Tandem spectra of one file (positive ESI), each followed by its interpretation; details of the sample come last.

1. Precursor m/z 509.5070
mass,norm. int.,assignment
226.2148,18,C14H28NO+
227.2219,4,
243.2415,4,C14H31N2O+
253.2641,15,C16H33N2+
254.2486,89,C16H32NO+
255.2514,17,
256.2587,3,
271.2732,15,C16H35N2O+
272.2799,3,
281.2932,18,C18H37N2+
282.2786,100,C18H36NO+
283.2821,24,
299.3045,22,C18H39N2O+
310.3081,10,C20H40NO+ (loss of C12H25NO)
311.3178,3,
509.5064,4,C32H65N2O2+ precursor
-> Tentatively N-[2-(tetradecanoylamino)ethyl]hexadecanamide, CCCCCCCCCCCCCCCC(=O)NCCNC(=O)CCCCCCCCCCCCC or a related isomer (C32H64N2O2, [M+H]+). Class: Fatty Acyls. Retention time: 638 s.
Chance of each structure for C32H64N2O2 [M+H]+: 0.50 N-[2-(tetradecanoylamino)ethyl]hexadecanamide, CCCCCCCCCCCCCCCC(=O)NCCNC(=O)CCCCCCCCCCCCC | 0.50 something else

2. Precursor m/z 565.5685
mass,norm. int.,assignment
184.8885,2,
281.2940,15,C18H37N2+
282.2789,100,C18H36NO+
283.2815,22,
299.3063,23,C18H39N2O+
300.3076,5,
309.3255,15,C20H41N2+
310.3101,99,C20H40NO+
311.3133,20,
312.3178,3,
327.3362,29,C20H43N2O+
328.3396,9,
565.5670,13,C36H73N2O2+ precursor
-> [M+H]+ of C36H72N2O2; probably N-[2-(hexadecanoylamino)ethyl]octadecanamide, CCCCCCCCCCCCCCCCCC(=O)NCCNC(=O)CCCCCCCCCCCCCCC or a near isomer. Class: Fatty Acyls. Retention time: 577 s.
Chance of each structure for C36H72N2O2 [M+H]+: 0.73 N-[2-(hexadecanoylamino)ethyl]octadecanamide, CCCCCCCCCCCCCCCCCC(=O)NCCNC(=O)CCCCCCCCCCCCCCC | 0.27 something else

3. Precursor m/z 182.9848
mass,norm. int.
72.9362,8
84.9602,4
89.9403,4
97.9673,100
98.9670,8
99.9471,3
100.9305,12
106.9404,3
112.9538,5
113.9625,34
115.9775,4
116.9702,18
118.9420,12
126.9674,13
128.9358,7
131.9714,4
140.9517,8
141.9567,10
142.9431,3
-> Likely inorganic or metal-containing ion. Retention time: 744 s.

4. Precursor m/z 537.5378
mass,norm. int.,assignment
281.2946,18,C18H37N2+
282.2798,100,C18H36NO+
283.2840,23,
284.2823,3,
299.3052,25,C18H39N2O+
300.3095,6,
318.7883,5,
363.7940,3,
381.7981,3,
537.5415,2,
-> Tentatively N-[2-(hexadecanoylamino)ethyl]hexadecanamide, CCCCCCCCCCCCCCCC(=O)NCCNC(=O)CCCCCCCCCCCCCCC or a related isomer (C34H68N2O2, [M+H]+). Class: Fatty Acyls. Retention time: 683 s.
Chance of each structure for C34H68N2O2 [M+H]+: 0.65 N-[2-(hexadecanoylamino)ethyl]hexadecanamide, CCCCCCCCCCCCCCCC(=O)NCCNC(=O)CCCCCCCCCCCCCCC | 0.35 something else

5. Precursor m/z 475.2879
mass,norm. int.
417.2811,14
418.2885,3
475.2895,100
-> C22H44NaO9+; most likely C22H44O9 as [M+Na]+. No structure assigned. Retention time: 355 s.
Chance of each structure for C22H44O9 [M+Na]+: 0.46 CCCCCCCCOCCOCCOCCOCCOCCOCCOCC(=O)O | 0.54 something else

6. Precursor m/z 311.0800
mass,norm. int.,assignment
92.0483,14,C6H6N+ (piece *c1ccc(N)cc1)
108.0429,25,C6H6NO+
109.0457,2,
127.0477,3,
141.0537,6,C7H9O3+ (loss of C5H6N4OS)
154.0606,6,C6H8N3O2+ (piece *Nc1cc(OC)nc(OC)n1)
155.0681,8,
156.0106,39,C6H6NO2S+ (piece *S(=O)(=O)c1ccc(N)cc1)
156.0757,100,C6H10N3O2+ (piece *Nc1cc(OC)nc(OC)n1)
157.0800,5,
173.0562,6,
218.0220,10,C6H8N3O4S+ (piece *S(=O)(=O)Nc1cc(OC)nc(OC)n1)
230.0798,6,
245.1023,14,C12H13N4O2+ (loss of H2O2S)
311.0804,19,C12H15N4O4S+ precursor
-> Likely Sulfadimethoxine, COc1cc(NS(=O)(=O)c2ccc(N)cc2)nc(OC)n1 (C12H14N4O4S, [M+H]+). Class: Benzene and substituted derivatives. Retention time: 234 s.
Chance of each structure for C12H14N4O4S [M+H]+: 0.79 Sulfadimethoxine, COc1cc(NS(=O)(=O)c2ccc(N)cc2)nc(OC)n1 | 0.09 sulphamoprine, COc1cc(OC)nc(NS(=O)(=O)c2ccc(N)cc2)n1 | 0.05 Sulfadoxine, COc1ncnc(NS(=O)(=O)c2ccc(N)cc2)c1OC | 0.07 something else

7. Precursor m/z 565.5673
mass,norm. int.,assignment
281.2950,22,C18H37N2+
282.2792,100,C18H36NO+
283.2824,17,
284.2910,3,
299.3061,25,C18H39N2O+
300.3080,6,
301.3098,3,
309.3265,25,C20H41N2+
310.3109,97,C20H40NO+
311.3130,27,
312.3197,3,
327.3349,24,C20H43N2O+
328.3380,3,
565.5668,8,C36H73N2O2+ precursor
-> [M+H]+ of C36H72N2O2; probably N-[2-(hexadecanoylamino)ethyl]octadecanamide, CCCCCCCCCCCCCCCCCC(=O)NCCNC(=O)CCCCCCCCCCCCCCC or a near isomer. Class: Fatty Acyls. Retention time: 578 s.
Chance of each structure for C36H72N2O2 [M+H]+: 0.73 N-[2-(hexadecanoylamino)ethyl]octadecanamide, CCCCCCCCCCCCCCCCCC(=O)NCCNC(=O)CCCCCCCCCCCCCCC | 0.27 something else

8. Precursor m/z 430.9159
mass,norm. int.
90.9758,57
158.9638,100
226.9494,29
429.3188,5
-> Reads as salt cluster ion (C6H6O12Na7+). Retention time: 727 s.

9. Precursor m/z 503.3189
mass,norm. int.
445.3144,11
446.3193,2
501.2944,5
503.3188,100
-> Tentative composition C24H48NaO9+. Retention time: 398 s.
Chance of each structure for C24H48O9 [M+Na]+: 0.43 CCCCCCCCCCOCCOCCOCCOCCOCCOCCOCC(=O)O | 0.57 something else

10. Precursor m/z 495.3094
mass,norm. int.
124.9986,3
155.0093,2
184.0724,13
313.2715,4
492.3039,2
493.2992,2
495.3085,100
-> Ranked ion formulas (unconfirmed): C24H48O8P+ 0.09. Retention time: 384 s.

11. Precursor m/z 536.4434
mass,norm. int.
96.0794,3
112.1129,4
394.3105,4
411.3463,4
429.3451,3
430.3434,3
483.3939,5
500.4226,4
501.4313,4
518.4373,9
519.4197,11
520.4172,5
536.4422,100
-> Tentative composition C31H58N3O4+. Retention time: 244 s.

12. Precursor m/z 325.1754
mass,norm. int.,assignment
83.0491,1,C5H7O+
101.0584,1,C5H9O2+
124.0621,2,
125.0696,6,C6H9N2O+
126.0536,6,C6H8NO2+ (loss of C10H17NO3)
127.0575,1,
151.0857,1,
163.0866,1,C9H11N2O+ (loss of C7H14O4)
165.1002,1,
179.1182,1,
189.0998,1,
207.1124,17,C11H15N2O2+ (loss of C5H10O3)
208.1143,3,
224.1131,1,
225.1229,25,C11H17N2O3+ (loss of C5H8O2)
226.1262,4,
227.1254,1,
307.1649,6,C16H23N2O4+ (loss of H2O)
308.1641,2,
325.1757,100,C16H25N2O5+ precursor
-> Tentative composition C16H25N2O5+. The call may need more than this one scan. Retention time: 166 s.

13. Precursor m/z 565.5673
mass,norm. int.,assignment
281.2946,15,C18H37N2+
282.2793,100,C18H36NO+
283.2831,20,
284.2874,2,
299.3050,21,C18H39N2O+
300.3091,5,
309.3264,17,C20H41N2+
310.3102,98,C20H40NO+
311.3138,25,
327.3363,22,C20H43N2O+
328.3396,4,
565.5670,6,C36H73N2O2+ precursor
-> [M+H]+ of C36H72N2O2; probably N-[2-(hexadecanoylamino)ethyl]octadecanamide, CCCCCCCCCCCCCCCCCC(=O)NCCNC(=O)CCCCCCCCCCCCCCC or a near isomer. Class: Fatty Acyls. Retention time: 581 s.
Chance of each structure for C36H72N2O2 [M+H]+: 0.73 N-[2-(hexadecanoylamino)ethyl]octadecanamide, CCCCCCCCCCCCCCCCCC(=O)NCCNC(=O)CCCCCCCCCCCCCCC | 0.27 something else

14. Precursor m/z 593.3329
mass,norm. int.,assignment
343.1653,100,
344.1719,67,
345.1754,13,
466.2332,5,
467.2379,5,C28H35O6+ (loss of C5H10N4)
468.2491,11,
469.2560,8,C28H37O6+ (loss of C5H8N4)
470.2606,3,
591.3159,15,
593.3308,16,C33H45N4O6+ precursor
-> C33H45N4O6+; most likely C33H44N4O6 as [M+H]+. No structure assigned. Class: Tetrapyrroles and derivatives. Retention time: 250 s.
Chance of each structure for C33H44N4O6 [M+H]+: 0.12 CCC1=C(C)C(=O)NC1CC1=NC(=Cc2[nH]c(CC3NC(=O)C(CC)C3C)c(C)c2CCC(=O)O)C(CCC(=O)O)=C1C (in silico) | 0.04 CCC=C(C)C(Cc1[nH]c(C=C2N=C(CC3NC(=O)C(C)=C3CC)C(C)=C2CCC(=O)O)c(CCC(=O)O)c1C)NC=O | 0.84 something else

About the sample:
Organism: Mus musculus
Instrument: maXis
Genotype: ChAT-Cre
Method: C18 UHPLC maXis positive
Time: post-injection day 9
Treatment: DREADD stimulation
Latitude and longitude as deposited: 34.15 N, 118.14 W
Extract: 50% methanol
Material: fecal pellet
Data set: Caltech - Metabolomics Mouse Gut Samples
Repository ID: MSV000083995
